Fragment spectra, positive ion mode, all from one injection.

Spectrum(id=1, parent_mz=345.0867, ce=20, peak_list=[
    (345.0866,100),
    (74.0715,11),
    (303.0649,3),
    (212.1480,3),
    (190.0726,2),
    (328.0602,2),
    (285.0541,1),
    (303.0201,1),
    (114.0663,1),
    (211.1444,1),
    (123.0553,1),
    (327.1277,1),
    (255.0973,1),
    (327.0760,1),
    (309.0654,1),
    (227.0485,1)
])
Neutral losses: NH3 to 328.0602. Formula candidates: C12H17N4O6S+, score 0.71; C15H14ClN6O2+, score 0.27. Top candidate: [M+H]+ of C12H16N4O6S. Assuming C12H17N4O6S+: assigned ions: 328.0602 C12H14N3O6S+, 327.0760 C12H15N4O5S+, 309.0654 C12H13N4O4S+, 303.0649 C11H15N2O6S+, 285.0541 C11H13N2O5S+, 255.0973 C11H15N2O5+, 227.0485 C9H11N2O3S+, 123.0553 C6H7N2O+, 114.0663 C4H8N3O+.

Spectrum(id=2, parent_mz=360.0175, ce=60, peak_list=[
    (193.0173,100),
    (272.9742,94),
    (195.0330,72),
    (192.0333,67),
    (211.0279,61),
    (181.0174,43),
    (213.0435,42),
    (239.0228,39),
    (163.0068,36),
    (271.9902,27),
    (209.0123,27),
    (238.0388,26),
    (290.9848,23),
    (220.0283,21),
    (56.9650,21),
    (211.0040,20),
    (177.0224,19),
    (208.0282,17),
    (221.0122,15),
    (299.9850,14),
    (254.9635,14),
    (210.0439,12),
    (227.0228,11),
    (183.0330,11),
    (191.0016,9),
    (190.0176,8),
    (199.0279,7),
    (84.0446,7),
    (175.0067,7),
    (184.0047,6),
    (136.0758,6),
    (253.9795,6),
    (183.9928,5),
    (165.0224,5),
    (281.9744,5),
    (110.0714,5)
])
Likely metal adduct ion.

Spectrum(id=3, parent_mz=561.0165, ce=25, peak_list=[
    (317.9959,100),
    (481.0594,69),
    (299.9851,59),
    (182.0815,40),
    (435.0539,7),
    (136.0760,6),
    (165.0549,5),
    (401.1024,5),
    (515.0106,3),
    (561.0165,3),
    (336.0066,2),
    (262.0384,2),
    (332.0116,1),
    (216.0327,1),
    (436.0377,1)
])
Neutral losses: SO3 to 481.0594. Small ions: 136.0760 C8H10NO+.

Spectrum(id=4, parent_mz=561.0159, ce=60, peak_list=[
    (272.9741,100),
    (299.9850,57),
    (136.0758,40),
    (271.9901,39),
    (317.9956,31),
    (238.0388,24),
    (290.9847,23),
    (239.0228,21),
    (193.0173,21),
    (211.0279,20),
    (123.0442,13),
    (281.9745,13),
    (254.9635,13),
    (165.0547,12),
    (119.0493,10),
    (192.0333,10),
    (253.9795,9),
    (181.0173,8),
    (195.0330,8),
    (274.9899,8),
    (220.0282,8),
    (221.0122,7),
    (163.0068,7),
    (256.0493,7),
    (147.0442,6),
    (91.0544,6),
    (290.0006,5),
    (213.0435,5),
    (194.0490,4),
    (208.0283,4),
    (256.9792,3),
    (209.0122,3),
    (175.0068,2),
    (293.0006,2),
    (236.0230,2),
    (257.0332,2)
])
Small ions: 136.0758 C8H10NO+, 123.0442 C7H7O2+, 91.0544 C7H7+. Often a marker: 136.0758 (tyrosine immonium); isomers are possible.

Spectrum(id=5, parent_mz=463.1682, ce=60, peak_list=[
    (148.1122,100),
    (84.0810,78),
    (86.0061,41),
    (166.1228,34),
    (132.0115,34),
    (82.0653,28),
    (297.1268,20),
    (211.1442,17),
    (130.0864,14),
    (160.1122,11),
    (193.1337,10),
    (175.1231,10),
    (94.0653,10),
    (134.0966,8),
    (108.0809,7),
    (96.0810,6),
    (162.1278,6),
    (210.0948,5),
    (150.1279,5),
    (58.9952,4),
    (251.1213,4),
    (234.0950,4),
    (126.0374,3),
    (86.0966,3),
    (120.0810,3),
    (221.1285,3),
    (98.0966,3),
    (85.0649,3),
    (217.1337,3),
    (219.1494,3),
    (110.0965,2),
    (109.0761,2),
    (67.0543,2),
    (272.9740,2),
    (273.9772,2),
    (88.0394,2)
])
Small ions: 166.1228 C10H16NO+, 162.1278 C11H16N+, 160.1122 C11H14N+, 148.1122 C10H14N+, 134.0966 C9H12N+, 130.0864 C6H12NO2+, 108.0809 C7H10N+, 96.0810 C6H10N+, 94.0653 C6H8N+, 84.0810 C5H10N+, 82.0653 C5H8N+. Often a marker: 84.0810 (lysine or pipecolate immonium); isomers are possible. Formula candidates: C18H31N4O6S2+, score 0.12.

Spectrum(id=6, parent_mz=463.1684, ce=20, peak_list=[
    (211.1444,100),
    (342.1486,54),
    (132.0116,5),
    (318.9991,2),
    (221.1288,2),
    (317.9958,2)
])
Formula candidates: C26H27N2O4S+, score 0.18.

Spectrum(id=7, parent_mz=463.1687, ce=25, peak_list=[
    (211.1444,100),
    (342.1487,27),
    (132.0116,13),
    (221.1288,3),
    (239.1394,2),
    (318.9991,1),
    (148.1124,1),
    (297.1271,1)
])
Formula candidates: C26H27N2O4S+, score 0.55. Top candidate: [M+H]+ of C26H26N2O4S. Assuming C26H27N2O4S+: fragment formulas: 342.1487 C23H20NO2+, 211.1444 C11H19N2O2+, 132.0116 C4H6NO2S+.

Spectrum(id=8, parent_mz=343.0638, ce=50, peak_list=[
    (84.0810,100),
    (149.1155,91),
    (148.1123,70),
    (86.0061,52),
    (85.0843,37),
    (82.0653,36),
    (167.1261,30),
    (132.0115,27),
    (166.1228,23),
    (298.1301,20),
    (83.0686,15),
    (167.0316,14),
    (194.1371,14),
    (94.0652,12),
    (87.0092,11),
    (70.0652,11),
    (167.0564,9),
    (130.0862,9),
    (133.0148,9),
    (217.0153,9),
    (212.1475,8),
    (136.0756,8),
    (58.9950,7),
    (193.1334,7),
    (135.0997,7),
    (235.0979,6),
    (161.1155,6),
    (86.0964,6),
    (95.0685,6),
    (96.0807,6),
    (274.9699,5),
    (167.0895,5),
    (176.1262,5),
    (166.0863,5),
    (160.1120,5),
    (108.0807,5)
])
Neutral losses: C6H8O6 to 167.0316. Small ions: 167.0564 C6H7N4O2+, 136.0756 C8H10NO+, 130.0862 C6H12NO2+, 96.0807 C6H10N+, 94.0652 C6H8N+, 86.0964 C5H12N+, 84.0810 C5H10N+, 82.0653 C5H8N+, 70.0652 C4H8N+. Often a marker: 84.0810 (lysine or pipecolate immonium); isomers are possible.

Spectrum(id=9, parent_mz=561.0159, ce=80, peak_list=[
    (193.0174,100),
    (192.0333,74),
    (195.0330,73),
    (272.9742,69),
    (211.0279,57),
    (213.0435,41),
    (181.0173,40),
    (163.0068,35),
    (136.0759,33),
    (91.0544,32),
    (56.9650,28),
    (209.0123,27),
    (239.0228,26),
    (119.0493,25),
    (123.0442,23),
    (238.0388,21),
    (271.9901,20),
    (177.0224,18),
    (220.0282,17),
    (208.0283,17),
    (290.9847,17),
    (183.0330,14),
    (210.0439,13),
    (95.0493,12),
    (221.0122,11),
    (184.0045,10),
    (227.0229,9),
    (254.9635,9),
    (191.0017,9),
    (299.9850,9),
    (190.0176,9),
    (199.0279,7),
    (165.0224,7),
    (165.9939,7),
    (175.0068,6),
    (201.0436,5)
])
Small ions: 136.0759 C8H10NO+, 123.0442 C7H7O2+, 95.0493 C6H7O+, 91.0544 C7H7+. Often a marker: 136.0759 (tyrosine immonium), 91.0544 (benzyl or tropylium); isomers are possible.

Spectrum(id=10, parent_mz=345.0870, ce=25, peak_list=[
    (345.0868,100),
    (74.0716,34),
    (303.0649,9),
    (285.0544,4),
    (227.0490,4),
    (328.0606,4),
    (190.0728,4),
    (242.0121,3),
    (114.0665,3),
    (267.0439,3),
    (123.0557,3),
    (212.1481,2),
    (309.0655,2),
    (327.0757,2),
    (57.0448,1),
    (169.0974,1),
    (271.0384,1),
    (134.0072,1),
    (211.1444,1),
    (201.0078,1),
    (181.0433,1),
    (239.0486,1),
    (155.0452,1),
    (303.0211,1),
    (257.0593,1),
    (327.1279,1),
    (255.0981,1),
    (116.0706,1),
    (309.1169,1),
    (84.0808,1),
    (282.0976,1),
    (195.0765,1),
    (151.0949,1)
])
Neutral losses: NH3 to 328.0606. Formula candidates: C12H17N4O6S+, score 0.81. Top candidate: [M+H]+ of C12H16N4O6S. Assuming C12H17N4O6S+: fragment formulas: 328.0606 C12H14N3O6S+, 327.0757 C12H15N4O5S+, 309.0655 C12H13N4O4S+, 303.0649 C11H15N2O6S+, 285.0544 C11H13N2O5S+, 267.0439 C11H11N2O4S+, 242.0121 C9H8NO5S+, 227.0490 C9H11N2O3S+, 123.0557 C6H7N2O+, 114.0665 C4H8N3O+.

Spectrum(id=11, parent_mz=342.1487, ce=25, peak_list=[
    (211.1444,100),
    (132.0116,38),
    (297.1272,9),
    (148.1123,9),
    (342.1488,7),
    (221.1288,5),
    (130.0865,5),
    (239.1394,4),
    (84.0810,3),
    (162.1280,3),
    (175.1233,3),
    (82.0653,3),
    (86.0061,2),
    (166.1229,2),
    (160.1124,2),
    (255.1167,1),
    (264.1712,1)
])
Best ion formula, uncertain: C15H24N3O4S+.
Fragment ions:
- 130.0865 C6H12NO2+
- 132.0116 C4H6NO2S+
- 148.1123 C10H14N+
- 211.1444 C11H19N2O2+
- 221.1288 C12H17N2O2+
- 239.1394 C12H19N2O3+
- 297.1272 C14H21N2O3S+ loss of CH3NO
- 342.1488 precursor

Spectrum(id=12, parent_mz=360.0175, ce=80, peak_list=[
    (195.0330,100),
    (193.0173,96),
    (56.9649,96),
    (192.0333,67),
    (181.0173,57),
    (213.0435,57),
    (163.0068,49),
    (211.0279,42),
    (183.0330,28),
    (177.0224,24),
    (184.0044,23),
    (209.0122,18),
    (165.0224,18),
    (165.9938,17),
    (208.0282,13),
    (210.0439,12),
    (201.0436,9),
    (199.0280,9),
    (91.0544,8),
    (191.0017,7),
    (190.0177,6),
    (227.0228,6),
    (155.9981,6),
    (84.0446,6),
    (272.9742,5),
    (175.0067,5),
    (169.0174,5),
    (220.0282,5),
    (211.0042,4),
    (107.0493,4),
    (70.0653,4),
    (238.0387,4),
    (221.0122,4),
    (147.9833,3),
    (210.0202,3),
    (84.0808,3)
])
Small ions: 91.0544 C7H7+, 84.0446 C4H6NO+.

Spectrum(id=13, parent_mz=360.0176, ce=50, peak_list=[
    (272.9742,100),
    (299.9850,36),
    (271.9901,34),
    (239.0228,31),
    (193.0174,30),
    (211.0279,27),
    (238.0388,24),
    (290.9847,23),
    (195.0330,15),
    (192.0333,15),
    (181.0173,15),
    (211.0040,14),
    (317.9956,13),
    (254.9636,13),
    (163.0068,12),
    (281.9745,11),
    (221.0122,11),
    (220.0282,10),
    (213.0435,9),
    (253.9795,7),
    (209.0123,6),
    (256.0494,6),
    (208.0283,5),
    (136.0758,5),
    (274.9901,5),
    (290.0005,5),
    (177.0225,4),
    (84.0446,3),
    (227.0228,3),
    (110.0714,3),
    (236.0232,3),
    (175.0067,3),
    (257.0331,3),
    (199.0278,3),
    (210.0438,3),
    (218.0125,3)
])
Likely metal adduct ion.

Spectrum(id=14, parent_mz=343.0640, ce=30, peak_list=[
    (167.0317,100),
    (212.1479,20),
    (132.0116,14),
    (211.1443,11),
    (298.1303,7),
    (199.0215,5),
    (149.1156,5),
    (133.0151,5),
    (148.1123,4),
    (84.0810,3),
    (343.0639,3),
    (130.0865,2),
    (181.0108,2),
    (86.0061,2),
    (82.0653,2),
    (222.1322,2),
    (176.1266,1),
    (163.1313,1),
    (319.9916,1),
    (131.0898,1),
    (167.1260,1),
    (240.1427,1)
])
Likely formula C12H16O10 ([M+Na]+, ion C12H16NaO10+).
Fragment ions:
- 167.0317 C6H8NaO4+
- 199.0215 C6H8NaO6+
- 343.0639 precursor

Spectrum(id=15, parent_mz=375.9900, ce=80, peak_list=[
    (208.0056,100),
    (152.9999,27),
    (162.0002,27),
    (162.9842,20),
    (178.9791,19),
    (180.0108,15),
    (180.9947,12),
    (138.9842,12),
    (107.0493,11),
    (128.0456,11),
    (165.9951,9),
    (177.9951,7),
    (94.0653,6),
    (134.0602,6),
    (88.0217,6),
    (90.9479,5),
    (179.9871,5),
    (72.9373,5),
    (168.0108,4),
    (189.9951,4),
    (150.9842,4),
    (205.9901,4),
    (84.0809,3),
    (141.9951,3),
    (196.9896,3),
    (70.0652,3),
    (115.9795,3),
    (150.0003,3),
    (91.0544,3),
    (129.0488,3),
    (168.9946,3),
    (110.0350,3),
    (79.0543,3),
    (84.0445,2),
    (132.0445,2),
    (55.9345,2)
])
Small ions: 107.0493 C7H7O+, 94.0653 C6H8N+.

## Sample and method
Organism listed for the study: Homo sapiens
Study: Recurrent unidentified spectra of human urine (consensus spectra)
